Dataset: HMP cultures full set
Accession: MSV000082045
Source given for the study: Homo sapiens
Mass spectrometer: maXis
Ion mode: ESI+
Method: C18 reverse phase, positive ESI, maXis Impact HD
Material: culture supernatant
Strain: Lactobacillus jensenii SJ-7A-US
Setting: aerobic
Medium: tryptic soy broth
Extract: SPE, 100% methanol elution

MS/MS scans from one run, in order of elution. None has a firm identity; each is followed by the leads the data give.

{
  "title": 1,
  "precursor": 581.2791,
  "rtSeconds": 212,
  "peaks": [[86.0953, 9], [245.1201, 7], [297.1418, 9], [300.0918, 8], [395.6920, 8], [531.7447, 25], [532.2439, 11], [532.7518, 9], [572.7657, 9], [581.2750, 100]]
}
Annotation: By mass alone: 86.0953 C5H12N+.

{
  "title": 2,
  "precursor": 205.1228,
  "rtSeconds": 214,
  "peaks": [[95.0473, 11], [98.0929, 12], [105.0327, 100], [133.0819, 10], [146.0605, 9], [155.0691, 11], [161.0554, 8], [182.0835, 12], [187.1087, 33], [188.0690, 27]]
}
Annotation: Likely formula C13H16O2 ([M+H]+, ion C13H17O2+).

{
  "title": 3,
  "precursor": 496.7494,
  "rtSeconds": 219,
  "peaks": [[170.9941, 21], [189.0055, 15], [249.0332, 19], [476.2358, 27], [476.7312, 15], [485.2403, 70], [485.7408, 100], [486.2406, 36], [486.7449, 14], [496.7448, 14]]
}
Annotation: No annotation.

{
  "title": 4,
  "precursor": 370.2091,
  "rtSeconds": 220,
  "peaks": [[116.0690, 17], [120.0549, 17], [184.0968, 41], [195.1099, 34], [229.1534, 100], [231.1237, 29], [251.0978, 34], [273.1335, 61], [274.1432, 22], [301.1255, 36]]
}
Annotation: By mass alone: 116.0690 C5H10NO2+.

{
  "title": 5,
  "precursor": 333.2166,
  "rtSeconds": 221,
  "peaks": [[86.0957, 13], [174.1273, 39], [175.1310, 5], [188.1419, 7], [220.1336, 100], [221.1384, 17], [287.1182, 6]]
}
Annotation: Likely formula C19H28N2O3 ([M+H]+, ion C19H29N2O3+). This scan alone may not settle the call. Confidence 0.74.
Peak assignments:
86.0957 C5H12N+
174.1273 C12H16N+
188.1419 C13H18N+
220.1336 C13H18NO2+

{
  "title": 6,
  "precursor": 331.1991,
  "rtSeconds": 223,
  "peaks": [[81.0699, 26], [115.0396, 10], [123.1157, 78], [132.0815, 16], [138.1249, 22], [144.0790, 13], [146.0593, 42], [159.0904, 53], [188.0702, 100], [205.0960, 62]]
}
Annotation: Likely Trp-C8:0, CCCCCCCC(=O)NC(Cc1c[nH]c2ccccc12)C(=O)O (C19H26N2O3, [M+H]+). Confidence 0.80.
Peak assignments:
81.0699 C6H9+
115.0396 C5H7O3+
123.1157 C9H15+
132.0815 C9H10N+ (*Cc1c[nH]c2ccccc12)
146.0593 C9H8NO+
159.0904 C10H11N2+ tryptophan immonium
188.0702 C11H10NO2+ (*C(Cc1c[nH]c2ccccc12)C(=O)O)
205.0960 C11H13N2O2+ (*NC(Cc1c[nH]c2ccccc12)C(=O)O)
Ranked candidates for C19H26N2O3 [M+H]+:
Trp-C8:0, CCCCCCCC(=O)NC(Cc1c[nH]c2ccccc12)C(=O)O 0.80
none of these 0.20

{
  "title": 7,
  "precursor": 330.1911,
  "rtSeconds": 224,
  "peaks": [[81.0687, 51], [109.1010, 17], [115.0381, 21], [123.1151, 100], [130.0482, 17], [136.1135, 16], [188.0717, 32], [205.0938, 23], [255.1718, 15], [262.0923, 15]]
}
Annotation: Ion formula probably C16H28NO6+. Some main peaks are unassigned, so the spectrum may be mixed.

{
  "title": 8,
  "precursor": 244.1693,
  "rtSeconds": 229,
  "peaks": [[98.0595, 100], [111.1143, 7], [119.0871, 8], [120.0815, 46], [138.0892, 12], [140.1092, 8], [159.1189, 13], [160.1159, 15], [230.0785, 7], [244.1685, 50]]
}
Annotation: Likely formula C16H21NO ([M+H]+, ion C16H22NO+). Confidence 0.83.
Peak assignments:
98.0595 C5H8NO+
120.0815 C8H10N+
244.1685 C16H22NO+ (precursor)

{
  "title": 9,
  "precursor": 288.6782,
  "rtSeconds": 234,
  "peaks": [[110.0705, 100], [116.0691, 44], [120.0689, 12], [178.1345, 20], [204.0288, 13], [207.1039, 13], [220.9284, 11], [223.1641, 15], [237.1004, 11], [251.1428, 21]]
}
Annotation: Unassigned.

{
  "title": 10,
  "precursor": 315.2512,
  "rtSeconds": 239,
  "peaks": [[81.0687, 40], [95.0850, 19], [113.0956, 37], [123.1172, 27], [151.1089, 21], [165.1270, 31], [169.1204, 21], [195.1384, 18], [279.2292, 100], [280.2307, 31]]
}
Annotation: Likely formula C18H34O4 ([M+H]+, ion C18H35O4+). Confidence 0.71.
Peak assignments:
81.0687 C6H9+
95.0850 C7H11+
113.0956 C7H13O+
123.1172 C9H15+
165.1270 C11H17O+
279.2292 C18H31O2+ (2 H2O lost)

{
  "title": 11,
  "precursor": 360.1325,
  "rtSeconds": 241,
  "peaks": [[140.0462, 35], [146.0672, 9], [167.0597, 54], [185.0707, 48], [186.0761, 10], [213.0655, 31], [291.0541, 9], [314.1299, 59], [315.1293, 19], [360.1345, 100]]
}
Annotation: Tentatively O=C(NC(Cc1ccccc1)C(=O)O)c1nccc2c1[nH]c1ccccc12 (C21H17N3O3, [M+H]+). This scan alone may not settle the call. Confidence 0.67.
Peak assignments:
167.0597 C11H7N2+
185.0707 C11H9N2O+
213.0655 C12H9N2O2+
314.1299 C20H16N3O+ (CH2O2 lost)
360.1345 C21H18N3O3+ (precursor)
Ranked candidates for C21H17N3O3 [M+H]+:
O=C(NC(Cc1ccccc1)C(=O)O)c1nccc2c1[nH]c1ccccc12 0.67
O=C(NC(Cc1ccccc1)C(=O)O)c1cc2c(cn1)[nH]c1ccccc12 0.06
none of these 0.27

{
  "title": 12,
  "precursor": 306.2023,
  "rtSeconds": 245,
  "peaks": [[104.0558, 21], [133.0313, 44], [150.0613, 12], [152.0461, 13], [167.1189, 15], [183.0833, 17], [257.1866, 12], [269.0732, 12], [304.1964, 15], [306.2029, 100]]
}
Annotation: Not annotated.

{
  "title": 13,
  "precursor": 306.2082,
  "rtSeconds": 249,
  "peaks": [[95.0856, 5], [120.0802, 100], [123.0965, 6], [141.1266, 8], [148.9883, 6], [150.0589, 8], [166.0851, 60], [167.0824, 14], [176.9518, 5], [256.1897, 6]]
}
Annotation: Likely formula C18H27NO3 ([M+H]+, ion C18H28NO3+). Class: Carboxylic acids and derivatives. Confidence 0.84.
Peak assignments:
95.0856 C7H11+
120.0802 C8H10N+
141.1266 C9H17O+
166.0851 C9H12NO2+
256.1897 C14H26NO3+ (C4H2 lost)
Ranked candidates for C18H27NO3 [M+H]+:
Phe-C9:0, CCCCCCCCC(=O)NC(Cc1ccccc1)C(=O)O 0.20
N-(7-methyl)octanoyl phenylalanine, CC(C)CCCCCC(=O)NC(Cc1ccccc1)C(=O)O 0.07
none of these 0.73

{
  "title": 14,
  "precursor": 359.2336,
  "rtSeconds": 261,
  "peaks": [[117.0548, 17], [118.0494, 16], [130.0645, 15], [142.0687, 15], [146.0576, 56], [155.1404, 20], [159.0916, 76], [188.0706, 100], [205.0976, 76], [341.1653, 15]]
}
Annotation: [M+H]+ of C21H30N2O3; probably C10:0 N-Acyl Tryptophan, CCCCCCCCCC(=O)NC(Cc1c[nH]c2ccccc12)C(=O)O or a near isomer. Confidence 0.75.
Peak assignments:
117.0548 C5H9O3+
118.0494 C4H8NO3+
130.0645 C9H8N+
159.0916 C10H11N2+
188.0706 C11H10NO2+
205.0976 C11H13N2O2+
Ranked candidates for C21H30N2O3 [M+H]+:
C10:0 N-Acyl Tryptophan, CCCCCCCCCC(=O)NC(Cc1c[nH]c2ccccc12)C(=O)O 0.43
none of these 0.57

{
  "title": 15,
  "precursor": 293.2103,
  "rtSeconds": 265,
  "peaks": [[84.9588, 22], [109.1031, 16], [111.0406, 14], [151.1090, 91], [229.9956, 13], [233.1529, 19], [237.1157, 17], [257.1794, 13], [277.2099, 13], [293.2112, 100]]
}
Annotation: Ion formula probably C18H29O3+. Some main peaks are unassigned, so the spectrum may be mixed.

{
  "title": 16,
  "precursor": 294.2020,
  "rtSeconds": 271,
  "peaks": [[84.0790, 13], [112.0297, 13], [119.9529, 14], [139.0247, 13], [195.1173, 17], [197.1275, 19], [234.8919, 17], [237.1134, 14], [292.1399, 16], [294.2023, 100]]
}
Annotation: Ion formula probably C15H29NNaO3+. Another ion of the same compound would help confirm this.

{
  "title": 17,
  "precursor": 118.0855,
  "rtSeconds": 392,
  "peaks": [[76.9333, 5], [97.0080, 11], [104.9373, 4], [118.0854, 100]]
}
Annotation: Ion formula probably C5H12NO2+.

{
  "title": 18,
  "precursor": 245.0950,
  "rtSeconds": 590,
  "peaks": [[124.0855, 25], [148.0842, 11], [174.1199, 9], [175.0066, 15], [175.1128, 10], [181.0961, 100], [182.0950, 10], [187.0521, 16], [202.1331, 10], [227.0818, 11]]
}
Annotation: Ion formula probably C10H17N2O3S+. Confidence 0.69.
Peak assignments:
181.0961 C9H13N2O2+ (CH4OS lost)
187.0521 C7H11N2O2S+ (C3H6O lost)
